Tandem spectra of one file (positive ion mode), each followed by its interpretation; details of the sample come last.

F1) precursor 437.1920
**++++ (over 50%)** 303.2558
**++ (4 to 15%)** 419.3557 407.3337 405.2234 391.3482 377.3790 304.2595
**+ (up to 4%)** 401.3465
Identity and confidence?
Tentative composition C24H30NaO6+. Another ion of the same compound would help confirm this. Some main peaks are unassigned, so the spectrum may be mixed. Retention time: 690 s.

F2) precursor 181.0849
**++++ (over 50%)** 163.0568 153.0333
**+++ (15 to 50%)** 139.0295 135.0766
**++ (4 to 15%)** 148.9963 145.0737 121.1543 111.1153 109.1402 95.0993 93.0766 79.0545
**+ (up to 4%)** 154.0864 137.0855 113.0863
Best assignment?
Tentative composition C10H13O3+. This scan alone may not settle the call. Some main peaks are unassigned, so the spectrum may be mixed. Retention time: 673 s.

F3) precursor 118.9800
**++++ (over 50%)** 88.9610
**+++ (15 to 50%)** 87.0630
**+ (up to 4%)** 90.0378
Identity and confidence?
Reads as inorganic or metal-containing ion. This scan alone may not settle the call. (p = 0.78). Retention time: 617 s.

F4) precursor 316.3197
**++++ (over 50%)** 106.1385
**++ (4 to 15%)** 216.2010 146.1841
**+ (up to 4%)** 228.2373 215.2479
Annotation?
Tentative composition C19H42NO2+. This scan alone may not settle the call. Some main peaks are unassigned, so the spectrum may be mixed. Retention time: 678 s.

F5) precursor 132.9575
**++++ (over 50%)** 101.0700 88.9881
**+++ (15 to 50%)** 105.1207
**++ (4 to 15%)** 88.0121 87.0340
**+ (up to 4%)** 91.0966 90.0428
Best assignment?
Reads as inorganic or metal-containing ion. This scan alone may not settle the call. (p = 0.70). Retention time: 699 s.

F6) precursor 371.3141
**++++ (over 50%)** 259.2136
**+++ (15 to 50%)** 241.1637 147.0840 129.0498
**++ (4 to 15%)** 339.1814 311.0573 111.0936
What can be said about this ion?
Tentative composition C22H43O4+. This scan alone may not settle the call. Some main peaks are unassigned, so the spectrum may be mixed. Retention time: 703 s.

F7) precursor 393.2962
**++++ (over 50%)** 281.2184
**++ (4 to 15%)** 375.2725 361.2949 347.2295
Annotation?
Tentative composition C22H42NaO4+. Another ion of the same compound would help confirm this. Some main peaks are unassigned, so the spectrum may be mixed. Retention time: 699 s.

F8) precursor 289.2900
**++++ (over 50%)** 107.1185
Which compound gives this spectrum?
Tentative composition C17H38NO2+. The selected precursor is its M+1 isotope peak. Retention time: 666 s.

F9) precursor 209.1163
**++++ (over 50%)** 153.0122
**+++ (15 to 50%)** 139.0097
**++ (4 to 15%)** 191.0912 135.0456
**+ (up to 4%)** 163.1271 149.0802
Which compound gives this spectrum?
Tentative composition C12H17O3+. This scan alone may not settle the call. Some main peaks are unassigned, so the spectrum may be mixed. Retention time: 698 s.

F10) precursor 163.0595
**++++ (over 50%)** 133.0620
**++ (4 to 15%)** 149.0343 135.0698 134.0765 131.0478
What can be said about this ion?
Tentative composition C6H11O5+. This scan alone may not settle the call. Some main peaks are unassigned, so the spectrum may be mixed. Retention time: 643 s.

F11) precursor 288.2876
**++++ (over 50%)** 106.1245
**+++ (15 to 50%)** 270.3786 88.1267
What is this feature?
Tentative composition C17H38NO2+. This scan alone may not settle the call. Some main peaks are unassigned, so the spectrum may be mixed. Retention time: 666 s.

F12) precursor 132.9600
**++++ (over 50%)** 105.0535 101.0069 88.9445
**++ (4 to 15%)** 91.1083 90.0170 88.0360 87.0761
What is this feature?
Reads as inorganic or metal-containing ion. This scan alone may not settle the call. (p = 0.78). Retention time: 640 s.

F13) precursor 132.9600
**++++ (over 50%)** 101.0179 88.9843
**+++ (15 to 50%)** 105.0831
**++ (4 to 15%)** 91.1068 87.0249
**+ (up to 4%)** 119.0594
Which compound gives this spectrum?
Reads as inorganic or metal-containing ion. This scan alone may not settle the call. (p = 0.78). Retention time: 700 s.

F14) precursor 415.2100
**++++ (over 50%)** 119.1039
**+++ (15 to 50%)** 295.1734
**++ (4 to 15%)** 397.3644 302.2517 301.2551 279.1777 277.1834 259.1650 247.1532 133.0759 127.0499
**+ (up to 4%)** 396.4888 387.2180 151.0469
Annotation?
Tentative composition C24H31O6+. This scan alone may not settle the call. Some main peaks are unassigned, so the spectrum may be mixed. Retention time: 689 s.

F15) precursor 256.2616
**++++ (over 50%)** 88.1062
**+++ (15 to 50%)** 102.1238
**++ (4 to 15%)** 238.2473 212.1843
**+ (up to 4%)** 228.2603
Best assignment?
Tentative composition C16H34NO+. This scan alone may not settle the call. Some main peaks are unassigned, so the spectrum may be mixed. Retention time: 665 s.

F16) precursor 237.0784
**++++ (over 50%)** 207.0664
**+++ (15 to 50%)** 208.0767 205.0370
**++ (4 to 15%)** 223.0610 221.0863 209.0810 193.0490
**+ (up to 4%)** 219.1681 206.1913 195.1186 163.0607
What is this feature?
Reads as siloxane background ion. This scan alone may not settle the call. (p = 0.93). Retention time: 688 s.

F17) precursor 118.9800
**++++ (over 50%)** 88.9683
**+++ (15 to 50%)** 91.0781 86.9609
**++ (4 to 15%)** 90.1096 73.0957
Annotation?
Reads as inorganic or metal-containing ion. This scan alone may not settle the call. (p = 0.78). Retention time: 698 s.

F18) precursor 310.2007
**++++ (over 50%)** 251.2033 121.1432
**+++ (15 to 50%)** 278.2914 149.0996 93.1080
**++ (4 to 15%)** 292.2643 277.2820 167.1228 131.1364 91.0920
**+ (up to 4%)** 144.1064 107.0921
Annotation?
Tentative composition C15H29NNaO4+. Another ion of the same compound would help confirm this. Some main peaks are unassigned, so the spectrum may be mixed. Retention time: 626 s.

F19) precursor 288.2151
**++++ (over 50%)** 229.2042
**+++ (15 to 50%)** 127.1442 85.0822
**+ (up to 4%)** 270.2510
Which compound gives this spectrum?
Tentative composition C15H30NO4+. This scan alone may not settle the call. (p = 0.64). Retention time: 630 s.

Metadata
Organism or sample type: Homo sapiens
Mass spectrometer: LTQ Orbitrap Velos (Thermo Scientific)
This injection: material: maternal plasma
Data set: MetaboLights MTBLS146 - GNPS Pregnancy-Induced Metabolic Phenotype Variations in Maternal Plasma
Keywords: Homo sapiens
